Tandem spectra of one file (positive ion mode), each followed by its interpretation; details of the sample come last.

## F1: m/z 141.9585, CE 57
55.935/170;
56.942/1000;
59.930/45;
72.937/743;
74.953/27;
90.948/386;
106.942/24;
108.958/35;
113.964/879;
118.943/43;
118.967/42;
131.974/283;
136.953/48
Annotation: Likely inorganic or metal-containing ion. It comes off at 4.6 min.

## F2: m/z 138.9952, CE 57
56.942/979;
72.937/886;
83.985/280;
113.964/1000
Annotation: Likely inorganic or metal-containing ion. It comes off at 4.6 min.

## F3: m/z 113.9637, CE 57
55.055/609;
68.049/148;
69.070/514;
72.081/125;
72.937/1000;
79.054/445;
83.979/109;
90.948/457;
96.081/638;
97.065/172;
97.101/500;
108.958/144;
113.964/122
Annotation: Reads as iron adduct ion (FeC2H4NO+). This scan alone may not settle the call. The spectrum may be mixed. It comes off at 4.6 min.

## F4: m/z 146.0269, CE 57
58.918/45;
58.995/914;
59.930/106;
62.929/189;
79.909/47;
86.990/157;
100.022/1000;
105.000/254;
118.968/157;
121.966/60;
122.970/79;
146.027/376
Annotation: Ion C5H8NO2S+, likely [M+H]+ of C5H7NO2S; structure open. It comes off at 4.6 min.
Peak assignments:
  m/z 146.027 precursor
  m/z 105.000 C3H5O2S+ (loss of C2H3N)
  m/z 100.022 C4H6NS+ (loss of CH2O2)
  m/z 86.990 C3H3OS+ (loss of C2H5NO)
  m/z 58.995 C2H3S+ (loss of C3H5NO2)
Ranked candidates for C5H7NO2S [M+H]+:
  2-methyl-4,5-dihydro-1,3-thiazole-4-carboxylic acid, CC1=NC(C(=O)O)CS1 (39%)
  5-methyl-2H-1,3-thiazole-5-carboxylic acid, CC1(C(=O)O)C=NCS1 (6%)
  2-methyl-5H-1,3-thiazole-2-carboxylic acid, CC1(C(=O)O)N=CCS1 (5%)
  3,6-dihydro-2H-1,4-thiazine-3-carboxylic acid, O=C(O)C1CSCC=N1 (5%)
  not listed (45%)

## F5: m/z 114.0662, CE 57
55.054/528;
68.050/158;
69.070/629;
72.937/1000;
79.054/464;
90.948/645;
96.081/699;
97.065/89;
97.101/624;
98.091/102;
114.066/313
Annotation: Ion formula C4H8N3O+; adduct and structure open. The spectrum may be mixed. It comes off at 4.6 min.

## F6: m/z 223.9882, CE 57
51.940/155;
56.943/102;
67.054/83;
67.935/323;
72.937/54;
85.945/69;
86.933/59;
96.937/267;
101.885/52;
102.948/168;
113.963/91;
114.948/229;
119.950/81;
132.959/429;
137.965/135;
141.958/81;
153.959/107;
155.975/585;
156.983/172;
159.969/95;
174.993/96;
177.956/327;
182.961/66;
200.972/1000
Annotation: Likely inorganic or metal-containing ion. It comes off at 4.6 min.

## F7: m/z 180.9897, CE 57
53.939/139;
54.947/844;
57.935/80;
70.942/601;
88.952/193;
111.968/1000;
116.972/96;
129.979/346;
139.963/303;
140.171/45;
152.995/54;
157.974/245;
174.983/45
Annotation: Likely inorganic or metal-containing ion. It comes off at 4.6 min.

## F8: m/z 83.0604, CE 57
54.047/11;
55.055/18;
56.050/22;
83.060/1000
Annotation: Ion C4H7N2+, likely [M+H]+ of C4H6N2; structure open. It comes off at 4.6 min.

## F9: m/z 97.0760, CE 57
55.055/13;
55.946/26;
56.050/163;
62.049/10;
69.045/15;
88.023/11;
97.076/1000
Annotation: Ion formula probably C5H9N2+. It comes off at 4.6 min.
Peak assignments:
  m/z 97.076 precursor
  m/z 69.045 C3H5N2+ (loss of C2H4)
  m/z 56.050 C3H6N+ (loss of C2H3N)
  m/z 55.055 C4H7+ (loss of CH2N2)

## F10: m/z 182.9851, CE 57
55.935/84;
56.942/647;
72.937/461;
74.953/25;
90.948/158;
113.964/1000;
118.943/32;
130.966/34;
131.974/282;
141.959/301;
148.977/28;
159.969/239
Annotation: Likely inorganic or metal-containing ion. It comes off at 4.6 min.

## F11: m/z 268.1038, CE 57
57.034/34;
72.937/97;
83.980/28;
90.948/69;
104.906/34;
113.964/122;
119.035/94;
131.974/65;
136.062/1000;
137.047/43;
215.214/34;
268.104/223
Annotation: [M+H]+ of C10H13N5O4; a weak lead is Adenosine, Nc1ncnc2c1ncn2C1OC(CO)C(O)C1O or something close to it. This scan alone may not settle the call. It comes off at 4.7 min.
Peak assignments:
  m/z 268.104 precursor
  m/z 136.062 C5H6N5+ (loss of C5H8O4)
  m/z 119.035 C5H3N4+ (loss of C5H11NO4)
Ranked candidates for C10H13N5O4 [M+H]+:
  Adenosine, Nc1ncnc2c1ncn2C1OC(CO)C(O)C1O (42%)
  2-(6-aminopurin-9-yl)-5-methoxyoxolane-3,4-diol, COC1OC(n2cnc3c(N)ncnc32)C(O)C1O (7%)
  not listed (51%)

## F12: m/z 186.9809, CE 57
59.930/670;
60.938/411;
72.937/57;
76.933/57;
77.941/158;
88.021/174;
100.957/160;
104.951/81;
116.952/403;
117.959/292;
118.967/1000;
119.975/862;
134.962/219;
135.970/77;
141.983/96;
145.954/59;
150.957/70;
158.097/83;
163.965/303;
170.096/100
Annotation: Likely inorganic or metal-containing ion. It comes off at 4.7 min.

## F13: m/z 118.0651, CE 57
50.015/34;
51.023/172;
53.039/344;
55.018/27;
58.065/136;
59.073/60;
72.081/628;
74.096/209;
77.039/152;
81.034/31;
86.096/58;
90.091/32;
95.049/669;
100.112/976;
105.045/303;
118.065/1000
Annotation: Ion formula C8H8N+; adduct and structure open. It comes off at 4.7 min.

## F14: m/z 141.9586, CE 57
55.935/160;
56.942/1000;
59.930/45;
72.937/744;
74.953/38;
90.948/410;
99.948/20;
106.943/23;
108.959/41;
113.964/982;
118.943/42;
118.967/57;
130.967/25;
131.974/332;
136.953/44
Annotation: Likely inorganic or metal-containing ion. It comes off at 4.7 min.

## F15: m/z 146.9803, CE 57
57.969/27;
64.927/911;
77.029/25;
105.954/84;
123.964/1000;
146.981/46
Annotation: Likely inorganic or metal-containing ion. It comes off at 4.7 min.

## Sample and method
Source: Homo sapiens; Rickettsia parkeri
MS platform: Thermo Q Exactive HF hybrid Orbitrap
Study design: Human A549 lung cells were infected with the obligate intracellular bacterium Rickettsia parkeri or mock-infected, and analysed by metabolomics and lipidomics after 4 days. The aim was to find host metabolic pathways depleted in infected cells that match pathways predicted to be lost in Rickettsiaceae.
Time: 4 days
Strain: A549
Treatment: Rickettsia parkeri infection
Material: A549 cells
Sample: genotype: Rickettsia parkeri & human
Dataset: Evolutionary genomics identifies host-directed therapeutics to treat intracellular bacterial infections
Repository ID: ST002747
